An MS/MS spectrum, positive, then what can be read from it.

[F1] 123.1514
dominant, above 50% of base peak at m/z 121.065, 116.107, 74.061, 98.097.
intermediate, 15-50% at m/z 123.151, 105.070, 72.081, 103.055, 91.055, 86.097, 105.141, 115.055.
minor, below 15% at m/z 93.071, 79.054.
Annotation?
Mass differences fit H2O to 105.141. No formula scored well. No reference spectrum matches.
